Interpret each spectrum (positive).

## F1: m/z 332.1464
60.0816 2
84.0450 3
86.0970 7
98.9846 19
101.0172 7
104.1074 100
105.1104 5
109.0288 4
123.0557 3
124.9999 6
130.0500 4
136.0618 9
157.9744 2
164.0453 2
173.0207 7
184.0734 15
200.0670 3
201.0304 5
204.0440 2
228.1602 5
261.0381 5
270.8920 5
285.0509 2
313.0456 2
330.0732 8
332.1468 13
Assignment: Ion formula probably C11H27NO8P+. Estimated probability 0.62. Retention time: 56 s. Collision energy 30.
Peak formulas, by exact mass: 332.1468 C11H27NO8P+ precursor | 184.0734 C5H15NO4P+ | 173.0207 C3H10O6P+ | 136.0618 C4H10NO4+ | 124.9999 C2H6O4P+ | 109.0288 C6H5O2+ | 104.1074 C5H14NO+ | 98.9846 H4O4P+ | 86.0970 C5H12N+
Possible structures for C11H27NO8P [M]+ (probability): 0.10 C[N+](C)(C)CCOP(=O)(O)OC(CO)COCC(O)CO | 0.07 C[N+](C)(C)CCOP(=O)(OCC(O)CO)OCC(O)CO | 0.83 something else

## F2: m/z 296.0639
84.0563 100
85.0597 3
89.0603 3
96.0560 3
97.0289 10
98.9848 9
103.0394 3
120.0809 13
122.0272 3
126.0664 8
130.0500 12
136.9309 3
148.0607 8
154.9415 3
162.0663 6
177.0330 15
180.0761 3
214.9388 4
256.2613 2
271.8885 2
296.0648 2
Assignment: Likely formula C8H14N3O7P ([M+H]+, ion C8H15N3O7P+). Estimated probability 0.77. Retention time: 56 s. Collision energy 30.
Peak formulas, by exact mass: 296.0648 C8H15N3O7P+ precursor | 162.0663 C8H8N3O+ | 148.0607 C5H10NO4+ | 130.0500 C5H8NO3+ | 126.0664 C5H8N3O+ | 120.0809 C8H10N+ | 98.9848 H4O4P+ | 97.0289 C5H5O2+ | 84.0563 C3H6N3+
Possible structures for C8H14N3O7P [M+H]+ (probability): 0.26 5-Aminoimidazole ribotide, Nc1c[nH]c[n+]1C1OC(COP(=O)([O-])O)C(O)C1O | 0.74 something else

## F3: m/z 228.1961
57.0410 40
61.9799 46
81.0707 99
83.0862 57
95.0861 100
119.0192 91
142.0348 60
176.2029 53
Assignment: Ion formula probably C13H26NO2+. The spectrum may be mixed. Retention time: 39 s. Collision energy 30.

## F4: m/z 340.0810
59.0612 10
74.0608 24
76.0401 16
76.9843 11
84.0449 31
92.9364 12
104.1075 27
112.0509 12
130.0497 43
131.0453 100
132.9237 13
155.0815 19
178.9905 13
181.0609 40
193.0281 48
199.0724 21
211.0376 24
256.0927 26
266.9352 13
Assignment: Likely NC(CCC(=O)NC(CS(=O)O)C(=O)NCC(=O)O)C(=O)O or a close isomer (C10H17N3O8S, [M+H]+). Class: Carboxylic acids and derivatives. Estimated probability 0.70. Retention time: 51 s. Collision energy 30.
Peak formulas, by exact mass: 256.0927 C10H14N3O5+ (H4O3S lost) | 199.0724 C8H11N2O4+ | 193.0281 C5H9N2O4S+ | 181.0609 C8H9N2O3+ | 155.0815 C7H11N2O2+ | 131.0453 C4H7N2O3+ | 130.0497 C5H8NO3+ | 112.0509 C4H6N3O+ | 104.1075 C5H14NO+ | 84.0449 C4H6NO+ | 76.0401 C2H6NO2+ | 74.0608 C3H8NO+ | 59.0612 C2H7N2+
Possible structures for C10H17N3O8S [M+H]+ (probability): 0.70 NC(CCC(=O)NC(CS(=O)O)C(=O)NCC(=O)O)C(=O)O | 0.30 something else

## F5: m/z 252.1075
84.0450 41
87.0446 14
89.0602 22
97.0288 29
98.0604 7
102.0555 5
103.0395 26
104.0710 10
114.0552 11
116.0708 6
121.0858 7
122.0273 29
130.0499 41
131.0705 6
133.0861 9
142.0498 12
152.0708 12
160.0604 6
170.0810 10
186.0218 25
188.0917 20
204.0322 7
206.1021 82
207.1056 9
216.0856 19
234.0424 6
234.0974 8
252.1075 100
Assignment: [M+H]+ of C9H17NO7; best candidate, uncertain: O=C(O)CCC(NCC(O)C(O)CO)C(=O)O. Estimated probability 0.54. Retention time: 55 s. Collision energy 30.
Peak formulas, by exact mass: 252.1075 C9H18NO7+ precursor | 234.0974 C9H16NO6+ (H2O lost) | 206.1021 C8H16NO5+ (CH2O2 lost) | 188.0917 C8H14NO4+ (CH2O2 + H2O lost) | 170.0810 C8H12NO3+ (CH6O4 lost) | 160.0604 C6H10NO4+ (C3H8O3 lost) | 152.0708 C8H10NO2+ | 142.0498 C6H8NO3+ | 133.0861 C6H13O3+ | 131.0705 C6H11O3+ | 130.0499 C5H8NO3+ | 121.0858 C5H13O3+ | 116.0708 C5H10NO2+ | 114.0552 C5H8NO2+ | 104.0710 C4H10NO2+ | 103.0395 C4H7O3+ | 102.0555 C4H8NO2+ | 98.0604 C5H8NO+ | 97.0288 C5H5O2+ | 89.0602 C4H9O2+ | 87.0446 C4H7O2+ | 84.0450 C4H6NO+
Possible structures for C9H17NO7 [M+H]+ (probability): 0.54 O=C(O)CCC(NCC(O)C(O)CO)C(=O)O | 0.46 something else

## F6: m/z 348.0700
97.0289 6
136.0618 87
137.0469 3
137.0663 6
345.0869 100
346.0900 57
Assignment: Ion formula probably C10H15N5O7P+. The call may need more than this one scan. Much of the strong signal is not assigned to this ion. Retention time: 51 s. Collision energy 30.

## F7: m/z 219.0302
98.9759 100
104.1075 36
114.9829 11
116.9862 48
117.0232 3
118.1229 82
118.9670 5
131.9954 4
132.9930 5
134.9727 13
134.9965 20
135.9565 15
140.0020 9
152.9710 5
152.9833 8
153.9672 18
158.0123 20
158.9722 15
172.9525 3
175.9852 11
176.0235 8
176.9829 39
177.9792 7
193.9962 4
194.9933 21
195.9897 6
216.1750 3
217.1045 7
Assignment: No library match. Formula: undetermined. The spectrum may be mixed. Retention time: 21 s. Collision energy 30.

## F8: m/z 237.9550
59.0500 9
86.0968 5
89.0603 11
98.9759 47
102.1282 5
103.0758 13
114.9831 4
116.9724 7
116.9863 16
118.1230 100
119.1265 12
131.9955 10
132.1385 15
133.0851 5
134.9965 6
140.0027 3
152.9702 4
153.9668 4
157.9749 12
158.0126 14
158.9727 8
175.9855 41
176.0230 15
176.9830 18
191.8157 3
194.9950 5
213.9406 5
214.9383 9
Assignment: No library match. Formula: undetermined. The spectrum may be mixed. Retention time: 38 s. Collision energy 30.

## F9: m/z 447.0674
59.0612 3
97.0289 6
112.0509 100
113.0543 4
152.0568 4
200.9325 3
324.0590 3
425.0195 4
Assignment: Likely Cdp-ethanolamine, NCCOP(=O)(O)OP(=O)(O)OCC1OC(n2ccc(N)nc2=O)C(O)C1O or a close isomer (C11H20N4O11P2, [M+H]+). Class: Pyrimidine nucleotides. Estimated probability 0.81. Retention time: 52 s. Collision energy 30.
Peak formulas, by exact mass: 152.0568 C4H10NO5+ | 112.0509 C4H6N3O+ | 97.0289 C5H5O2+
Possible structures for C11H20N4O11P2 [M+H]+ (probability): 0.24 Cdp-ethanolamine, NCCOP(=O)(O)OP(=O)(O)OCC1OC(n2ccc(N)nc2=O)C(O)C1O | 0.76 something else

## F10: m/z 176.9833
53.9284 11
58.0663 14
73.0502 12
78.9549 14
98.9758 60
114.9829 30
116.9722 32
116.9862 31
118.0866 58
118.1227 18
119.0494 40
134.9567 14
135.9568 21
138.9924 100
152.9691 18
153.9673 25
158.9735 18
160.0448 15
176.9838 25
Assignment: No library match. Formula: undetermined. The spectrum may be mixed. Retention time: 46 s. Collision energy 30.

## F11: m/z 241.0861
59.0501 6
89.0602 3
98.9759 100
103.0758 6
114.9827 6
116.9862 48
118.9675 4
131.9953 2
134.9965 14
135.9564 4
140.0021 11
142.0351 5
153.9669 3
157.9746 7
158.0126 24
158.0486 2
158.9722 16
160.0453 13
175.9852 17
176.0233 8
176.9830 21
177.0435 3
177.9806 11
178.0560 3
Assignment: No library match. Formula: undetermined. Fragments with one fitting formula: 103.0758 C5H11O2+, 59.0501 C3H7O+. The spectrum may be mixed. Retention time: 40 s. Collision energy 30.

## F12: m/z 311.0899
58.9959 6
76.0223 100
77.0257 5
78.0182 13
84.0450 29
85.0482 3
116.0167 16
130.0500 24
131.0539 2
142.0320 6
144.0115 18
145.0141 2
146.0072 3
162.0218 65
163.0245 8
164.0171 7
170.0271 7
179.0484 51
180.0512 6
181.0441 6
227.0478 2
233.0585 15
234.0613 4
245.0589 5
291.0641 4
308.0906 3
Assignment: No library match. Ranked ion formulas (unconfirmed): C10H19N2O7S+ (score 0.17, explains 93%). Mass differences fit C5H8O4 to 179.0484. Fragments with one fitting formula: 130.0500 C5H8NO3+, 84.0450 C4H6NO+. Commonly read as 84.0450 (glutamate or glutamine fragment), though other structures fit. Retention time: 56 s. Collision energy 30.

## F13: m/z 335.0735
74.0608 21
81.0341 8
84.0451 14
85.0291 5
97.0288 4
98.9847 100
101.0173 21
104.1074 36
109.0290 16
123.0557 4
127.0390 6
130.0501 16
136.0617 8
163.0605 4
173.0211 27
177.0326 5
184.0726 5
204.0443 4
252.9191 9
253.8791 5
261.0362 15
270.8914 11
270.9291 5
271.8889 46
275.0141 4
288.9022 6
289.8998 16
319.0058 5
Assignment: Likely formula C9H19O11P ([M+H]+, ion C9H20O11P+). Much of the strong signal is not assigned to this ion. Retention time: 54 s. Collision energy 30.

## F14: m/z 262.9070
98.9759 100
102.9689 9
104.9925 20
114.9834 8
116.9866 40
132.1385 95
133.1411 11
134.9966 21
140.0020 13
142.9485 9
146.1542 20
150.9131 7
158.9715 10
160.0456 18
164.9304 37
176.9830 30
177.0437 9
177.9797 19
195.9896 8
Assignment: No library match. Formula: undetermined. Mass differences fit H3PO4 to 164.9304. The spectrum may be mixed. Retention time: 11 s. Collision energy 30.

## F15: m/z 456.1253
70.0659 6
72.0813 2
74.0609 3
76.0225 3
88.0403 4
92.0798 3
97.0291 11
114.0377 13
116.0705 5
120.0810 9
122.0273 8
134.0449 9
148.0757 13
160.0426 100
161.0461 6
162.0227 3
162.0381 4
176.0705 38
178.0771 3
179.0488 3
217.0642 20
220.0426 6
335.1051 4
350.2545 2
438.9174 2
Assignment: [M+H]+ of C19H25N3O6S2; a weak lead is benzylpenicilloyl-cysteine, CC1(C)SC(C(NC(=O)Cc2ccccc2)C(=O)NC(CS)C(=O)O)NC1C(=O)O or something close to it. Estimated probability 0.59. Retention time: 55 s. Collision energy 30.
Peak formulas, by exact mass: 220.0426 C11H10NO2S+ | 176.0705 C10H10NO2+ | 162.0381 C9H8NS+ | 160.0426 C6H10NO2S+ | 148.0757 C9H10NO+ | 134.0449 C4H8NO4+ | 122.0273 C3H8NO2S+ | 120.0810 C8H10N+ | 116.0705 C5H10NO2+ | 114.0377 C5H8NS+ | 97.0291 C5H5O2+ | 70.0659 C4H8N+
Possible structures for C19H25N3O6S2 [M+H]+ (probability): 0.59 benzylpenicilloyl-cysteine, CC1(C)SC(C(NC(=O)Cc2ccccc2)C(=O)NC(CS)C(=O)O)NC1C(=O)O | 0.41 something else

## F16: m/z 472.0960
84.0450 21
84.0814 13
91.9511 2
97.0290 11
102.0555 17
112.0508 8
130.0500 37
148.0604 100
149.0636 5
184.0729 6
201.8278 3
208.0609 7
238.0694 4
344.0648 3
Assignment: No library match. Ranked ion formulas (unconfirmed): C25H18N3O5S+ (score 0.10, explains 90%). Fragments with one fitting formula: 130.0500 C5H8NO3+, 112.0508 C4H6N3O+, 102.0555 C4H8NO2+, 97.0290 C5H5O2+, 84.0814 C5H10N+, 84.0450 C4H6NO+. Commonly read as 84.0450 (glutamate or glutamine fragment), though other structures fit. Retention time: 55 s. Collision energy 30.

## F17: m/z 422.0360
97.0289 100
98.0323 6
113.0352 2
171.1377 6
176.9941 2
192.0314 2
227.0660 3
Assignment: [M+NH4]+ of C9H14N2O12P2, probably Uridine 5'-diphosphate, O=c1ccn(C2OC(COP(=O)(O)OP(=O)(O)O)C(O)C2O)c(=O)[nH]1. Estimated probability 0.87. Retention time: 49 s. Collision energy 30.
Peak formulas, by exact mass: 97.0289 C5H5O2+
Possible structures for C9H14N2O12P2 [M+NH4]+ (probability): 0.87 Uridine 5'-diphosphate, O=c1ccn(C2OC(COP(=O)(O)OP(=O)(O)O)C(O)C2O)c(=O)[nH]1 | 0.13 something else

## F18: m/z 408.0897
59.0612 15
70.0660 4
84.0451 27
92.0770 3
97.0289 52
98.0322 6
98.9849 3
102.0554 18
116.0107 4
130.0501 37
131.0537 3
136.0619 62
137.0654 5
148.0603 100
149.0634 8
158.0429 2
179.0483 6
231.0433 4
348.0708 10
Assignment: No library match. Formula: undetermined. Fragments with one fitting formula: 130.0501 C5H8NO3+, 102.0554 C4H8NO2+, 97.0289 C5H5O2+, 84.0451 C4H6NO+, 59.0612 C2H7N2+. Commonly read as 84.0451 (glutamate or glutamine fragment), though other structures fit. Retention time: 55 s. Collision energy 30.

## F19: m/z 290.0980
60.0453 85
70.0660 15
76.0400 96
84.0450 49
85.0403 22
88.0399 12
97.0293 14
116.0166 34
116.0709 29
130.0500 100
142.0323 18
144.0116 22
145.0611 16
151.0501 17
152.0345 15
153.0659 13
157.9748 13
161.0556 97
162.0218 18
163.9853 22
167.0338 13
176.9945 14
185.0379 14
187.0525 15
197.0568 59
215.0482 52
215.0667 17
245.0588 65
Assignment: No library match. Ranked ion formulas (unconfirmed): C10H16N3O7+ (score 0.79, explains 65%). If right, neutral C10H15N3O7, [M+H]+. Assuming C10H16N3O7+: fragment formulas: 215.0667 C8H11N2O5+, 197.0568 C8H9N2O4+, 167.0338 C8H7O4+, 161.0556 C5H9N2O4+, 153.0659 C7H9N2O2+, 152.0345 C7H6NO3+, 151.0501 C7H7N2O2+, 145.0611 C5H9N2O3+, 130.0500 C5H8NO3+, 116.0709 C5H10NO2+, 97.0293 C5H5O2+, 88.0399 C3H6NO2+, 85.0403 C3H5N2O+, 84.0450 C4H6NO+, 76.0400 C2H6NO2+, 70.0660 C4H8N+, 60.0453 C2H6NO+. Mass differences fit C2H5NO2 to 215.0667, C5H7NO3 to 161.0556. Retention time: 53 s. Collision energy 30.

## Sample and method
Organism: Homo sapiens
MS platform: Thermo Q Exactive Orbitrap
Genotype: IFITM3 overexpression
Strain: THP1
Material: cultured cells
Sample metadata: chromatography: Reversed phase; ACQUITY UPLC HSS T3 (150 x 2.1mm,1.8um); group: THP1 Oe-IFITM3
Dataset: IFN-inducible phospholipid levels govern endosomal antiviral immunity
